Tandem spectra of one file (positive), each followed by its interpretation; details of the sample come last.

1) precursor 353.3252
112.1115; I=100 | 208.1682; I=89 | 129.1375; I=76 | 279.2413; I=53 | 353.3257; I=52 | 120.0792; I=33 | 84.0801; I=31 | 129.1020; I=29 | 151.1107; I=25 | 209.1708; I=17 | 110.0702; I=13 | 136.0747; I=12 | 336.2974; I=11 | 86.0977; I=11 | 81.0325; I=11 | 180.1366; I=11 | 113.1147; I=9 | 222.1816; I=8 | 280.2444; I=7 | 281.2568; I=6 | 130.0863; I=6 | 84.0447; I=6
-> Likely formula C20H40N4O ([M+H]+, ion C20H41N4O+). Retention 3.4 min.
Fragment ions: 81.0325 C5H5O+; 84.0447 C4H6NO+; 84.0801 C5H10N+; 110.0702 C5H8N3+; 112.1115 C7H14N+; 129.1375 C7H17N2+; 136.0747 C8H10NO+; 151.1107 C10H15O+; 180.1366 C9H16N4+•; 279.2413 C17H31N2O+; 281.2568 C17H33N2O+; 353.3257 C20H41N4O+ (precursor)

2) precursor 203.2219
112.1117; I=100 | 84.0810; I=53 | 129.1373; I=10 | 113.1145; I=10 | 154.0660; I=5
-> [M+H]+ of C10H26N4, probably Spermine, NCCCNCCCCNCCCN. Much of the strong signal is not assigned to this ion. Retention 3.4 min.

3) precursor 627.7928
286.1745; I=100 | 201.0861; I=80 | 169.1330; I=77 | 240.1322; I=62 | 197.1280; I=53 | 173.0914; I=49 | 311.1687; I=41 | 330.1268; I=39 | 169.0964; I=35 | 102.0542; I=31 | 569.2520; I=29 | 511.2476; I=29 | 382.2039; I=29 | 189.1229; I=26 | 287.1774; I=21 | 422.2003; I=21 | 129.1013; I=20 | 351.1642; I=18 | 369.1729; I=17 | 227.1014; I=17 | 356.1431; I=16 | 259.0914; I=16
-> Small ions: 173.0914 C7H13N2O3+, 102.0542 C4H8NO2+. No formula scored well. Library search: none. Retention 3.4 min.

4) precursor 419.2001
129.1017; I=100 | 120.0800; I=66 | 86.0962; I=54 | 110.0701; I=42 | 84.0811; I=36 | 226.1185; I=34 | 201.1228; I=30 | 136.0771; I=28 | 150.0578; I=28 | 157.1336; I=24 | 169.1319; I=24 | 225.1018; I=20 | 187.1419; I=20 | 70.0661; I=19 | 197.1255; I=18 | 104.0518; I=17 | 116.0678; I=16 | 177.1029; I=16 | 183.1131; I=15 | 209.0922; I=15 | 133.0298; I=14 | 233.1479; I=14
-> Small ions: 157.1336 C8H17N2O+, 86.0962 C5H12N+, 84.0811 C5H10N+. Commonly read as 86.0962 (leucine or isoleucine immonium), 84.0811 (lysine or pipecolate immonium), though other structures fit. No formula scored well. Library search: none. Retention 3.4 min.

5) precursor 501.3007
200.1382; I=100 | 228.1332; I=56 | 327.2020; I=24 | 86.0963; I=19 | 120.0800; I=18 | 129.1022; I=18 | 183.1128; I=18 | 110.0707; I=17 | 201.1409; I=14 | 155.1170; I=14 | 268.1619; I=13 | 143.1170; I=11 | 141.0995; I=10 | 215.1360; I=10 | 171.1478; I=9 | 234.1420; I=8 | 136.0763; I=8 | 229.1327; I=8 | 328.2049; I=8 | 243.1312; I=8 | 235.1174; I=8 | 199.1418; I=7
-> Small ions: 136.0763 C8H10NO+, 110.0707 C5H8N3+, 86.0963 C5H12N+. Commonly read as 110.0707 (histidine immonium), 86.0963 (leucine or isoleucine immonium), though other structures fit. No formula scored well. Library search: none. Retention 3.4 min.

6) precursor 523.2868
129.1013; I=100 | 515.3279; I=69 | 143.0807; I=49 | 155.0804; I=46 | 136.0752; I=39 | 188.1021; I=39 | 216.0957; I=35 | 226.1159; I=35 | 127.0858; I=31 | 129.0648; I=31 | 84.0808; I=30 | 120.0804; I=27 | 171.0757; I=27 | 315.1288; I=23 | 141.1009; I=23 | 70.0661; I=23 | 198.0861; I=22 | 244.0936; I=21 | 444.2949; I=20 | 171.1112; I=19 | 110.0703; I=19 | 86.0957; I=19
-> Small ions: 171.0757 C7H11N2O3+, 143.0807 C6H11N2O2+, 110.0703 C5H8N3+, 86.0957 C5H12N+, 84.0808 C5H10N+. Commonly read as 110.0703 (histidine immonium), 86.0957 (leucine or isoleucine immonium), 84.0808 (lysine or pipecolate immonium), though other structures fit. No formula scored well. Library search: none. Retention 3.4 min.

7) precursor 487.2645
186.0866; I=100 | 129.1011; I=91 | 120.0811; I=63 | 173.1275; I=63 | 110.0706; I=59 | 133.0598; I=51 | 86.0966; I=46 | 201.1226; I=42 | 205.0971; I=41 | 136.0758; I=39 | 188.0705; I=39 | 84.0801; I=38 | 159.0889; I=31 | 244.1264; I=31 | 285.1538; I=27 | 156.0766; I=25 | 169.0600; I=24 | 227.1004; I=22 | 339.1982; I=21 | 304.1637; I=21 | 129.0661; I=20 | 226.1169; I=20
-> Small ions: 169.0600 C7H9N2O3+, 136.0758 C8H10NO+, 110.0706 C5H8N3+, 86.0966 C5H12N+, 84.0801 C5H10N+. Commonly read as 136.0758 (tyrosine immonium), 110.0706 (histidine immonium), 86.0966 (leucine or isoleucine immonium), though other structures fit. No formula scored well. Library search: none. Retention 3.4 min.

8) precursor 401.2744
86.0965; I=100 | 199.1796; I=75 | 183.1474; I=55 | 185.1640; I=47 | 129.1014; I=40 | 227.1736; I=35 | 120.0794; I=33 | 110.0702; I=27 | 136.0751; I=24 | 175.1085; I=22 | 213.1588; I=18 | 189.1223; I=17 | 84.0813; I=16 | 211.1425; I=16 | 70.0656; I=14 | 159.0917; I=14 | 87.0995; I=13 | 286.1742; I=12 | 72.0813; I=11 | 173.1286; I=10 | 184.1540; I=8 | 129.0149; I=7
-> Small ions: 159.0917 C10H11N2+, 86.0965 C5H12N+, 84.0813 C5H10N+, 72.0813 C4H10N+, 70.0656 C4H8N+. Commonly read as 86.0965 (leucine or isoleucine immonium), 84.0813 (lysine or pipecolate immonium), though other structures fit. No formula scored well. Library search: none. Retention 3.4 min.

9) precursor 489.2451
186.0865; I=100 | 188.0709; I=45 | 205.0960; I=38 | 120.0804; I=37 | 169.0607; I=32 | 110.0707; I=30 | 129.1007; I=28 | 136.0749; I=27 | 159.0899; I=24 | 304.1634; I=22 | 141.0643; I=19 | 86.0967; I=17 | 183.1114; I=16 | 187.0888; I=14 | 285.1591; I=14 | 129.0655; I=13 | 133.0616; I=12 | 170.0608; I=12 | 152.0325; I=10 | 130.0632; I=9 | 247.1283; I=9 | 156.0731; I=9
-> Best ion formula, uncertain: C23H33N6O6+. Retention 3.4 min.
Fragment ions: 86.0967 C5H12N+; 110.0707 C5H8N3+; 129.0655 C5H9N2O2+; 136.0749 C8H10NO+; 152.0325 C5H4N4O2+•; 169.0607 C7H9N2O3+; 183.1114 C7H13N5O+•; 186.0865 C7H12N3O3+; 188.0709 C11H10NO2+; 205.0960 C11H13N2O2+; 247.1283 C10H19N2O5+; 285.1591 C17H21N2O2+

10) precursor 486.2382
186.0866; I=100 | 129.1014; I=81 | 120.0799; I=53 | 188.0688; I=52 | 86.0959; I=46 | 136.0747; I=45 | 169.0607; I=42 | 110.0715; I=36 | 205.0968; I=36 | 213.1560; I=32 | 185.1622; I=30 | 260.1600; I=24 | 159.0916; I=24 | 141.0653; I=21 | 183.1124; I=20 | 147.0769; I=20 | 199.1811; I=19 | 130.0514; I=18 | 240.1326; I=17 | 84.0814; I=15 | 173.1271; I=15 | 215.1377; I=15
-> Small ions: 169.0607 C7H9N2O3+, 159.0916 C10H11N2+, 141.0653 C6H9N2O2+, 86.0959 C5H12N+, 84.0814 C5H10N+. Commonly read as 159.0916 (tryptophan immonium), 86.0959 (leucine or isoleucine immonium), 84.0814 (lysine or pipecolate immonium), though other structures fit. No formula scored well. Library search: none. Retention 3.5 min.

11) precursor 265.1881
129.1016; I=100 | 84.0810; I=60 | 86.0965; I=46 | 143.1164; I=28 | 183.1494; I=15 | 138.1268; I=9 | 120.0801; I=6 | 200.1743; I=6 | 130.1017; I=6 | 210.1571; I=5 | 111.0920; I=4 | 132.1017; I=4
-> Small ions: 138.1268 C9H16N+, 86.0965 C5H12N+, 84.0810 C5H10N+. Commonly read as 86.0965 (leucine or isoleucine immonium), 84.0810 (lysine or pipecolate immonium), though other structures fit. No formula scored well. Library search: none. Retention 3.5 min.

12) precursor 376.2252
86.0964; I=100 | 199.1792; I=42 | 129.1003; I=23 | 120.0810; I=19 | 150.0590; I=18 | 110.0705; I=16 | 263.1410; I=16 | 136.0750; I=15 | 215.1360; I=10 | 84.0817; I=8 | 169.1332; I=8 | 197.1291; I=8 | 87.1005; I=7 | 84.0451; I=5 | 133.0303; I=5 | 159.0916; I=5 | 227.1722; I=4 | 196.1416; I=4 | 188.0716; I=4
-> [M+H]+ of C17H33N3O4S; a weak lead is Leu-Ile-Met, CCC(C)C(NC(=O)C(N)CC(C)C)C(=O)NC(CCSC)C(=O)O or something close to it. Retention 3.5 min.
Fragment ions: 84.0451 C4H6NO+; 86.0964 C5H12N+; 110.0705 C5H8N3+; 136.0750 C8H10NO+; 150.0590 C5H12NO2S+; 159.0916 C10H11N2+; 169.1332 C9H17N2O+; 197.1291 C10H17N2O2+; 199.1792 C11H23N2O+; 263.1410 C11H23N2O3S+

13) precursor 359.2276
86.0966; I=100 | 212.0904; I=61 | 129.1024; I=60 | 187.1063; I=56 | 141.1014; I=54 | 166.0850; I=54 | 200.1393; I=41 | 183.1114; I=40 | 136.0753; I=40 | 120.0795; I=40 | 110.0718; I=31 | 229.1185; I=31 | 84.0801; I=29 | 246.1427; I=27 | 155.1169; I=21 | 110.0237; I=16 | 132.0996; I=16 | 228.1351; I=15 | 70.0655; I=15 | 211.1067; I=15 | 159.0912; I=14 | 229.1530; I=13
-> Best ion formula, uncertain: C16H31N4O5+. Retention 3.5 min.
Structure candidates for C16H30N4O5 [M+H]+, most likely first: Leu-Asn-Ile, CCC(C)C(NC(=O)C(CC(N)=O)NC(=O)C(N)CC(C)C)C(=O)O (21%); Asn-Ile-Ile, CCC(C)C(NC(=O)C(NC(=O)C(N)CC(N)=O)C(C)CC)C(=O)O (10%); Ile-Asn-Ile, CCC(C)C(N)C(=O)NC(CC(N)=O)C(=O)NC(C(=O)O)C(C)CC (8%); Ile-Asn-Leu, CCC(C)C(N)C(=O)NC(CC(N)=O)C(=O)NC(CC(C)C)C(=O)O (7%); Leu-Asn-Leu, CC(C)CC(N)C(=O)NC(CC(N)=O)C(=O)NC(CC(C)C)C(=O)O (3%); not listed (51%)
Fragment ions: 70.0655 C4H8N+; 84.0801 C5H10N+; 86.0966 C5H12N+; 110.0237 C5H4NO2+; 110.0718 C5H8N3+; 136.0753 C8H10NO+; 141.1014 C7H13N2O+; 155.1169 C8H15N2O+; 159.0912 C10H11N2+; 200.1393 C9H18N3O2+; 211.1067 C10H15N2O3+; 229.1185 C10H17N2O4+

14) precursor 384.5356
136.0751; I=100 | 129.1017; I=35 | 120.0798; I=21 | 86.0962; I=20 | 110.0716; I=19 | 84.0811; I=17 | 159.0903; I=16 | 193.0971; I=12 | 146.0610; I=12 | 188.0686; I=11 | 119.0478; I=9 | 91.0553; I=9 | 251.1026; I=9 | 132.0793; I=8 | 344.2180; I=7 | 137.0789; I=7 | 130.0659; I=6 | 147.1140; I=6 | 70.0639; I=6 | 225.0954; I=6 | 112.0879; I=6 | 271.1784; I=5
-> Small ions: 86.0962 C5H12N+, 84.0811 C5H10N+. Commonly read as 86.0962 (leucine or isoleucine immonium), 84.0811 (lysine or pipecolate immonium), though other structures fit. No formula scored well. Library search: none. Retention 3.5 min.

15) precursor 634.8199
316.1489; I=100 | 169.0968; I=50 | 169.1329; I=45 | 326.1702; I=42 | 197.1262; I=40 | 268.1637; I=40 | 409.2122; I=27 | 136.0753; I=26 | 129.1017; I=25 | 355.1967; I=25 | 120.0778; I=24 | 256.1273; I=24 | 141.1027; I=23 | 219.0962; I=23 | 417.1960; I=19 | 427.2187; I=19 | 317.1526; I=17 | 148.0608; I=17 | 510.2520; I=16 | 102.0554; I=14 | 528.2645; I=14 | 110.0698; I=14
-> Small ions: 141.1027 C7H13N2O+, 102.0554 C4H8NO2+. No formula scored well. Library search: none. Retention 3.5 min.

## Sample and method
Source given for the study: food metagenome
Mass spectrometer: maXis
Run details: material: Tomatoes_canned_low_sodium; food description: tomato; method: C18 RP-UHPLC, positive mode LC-MS/MS, Bruker maXis Impact; extract: ethanol
Data set: GFOP - Food - Plate22 grain complex
MassIVE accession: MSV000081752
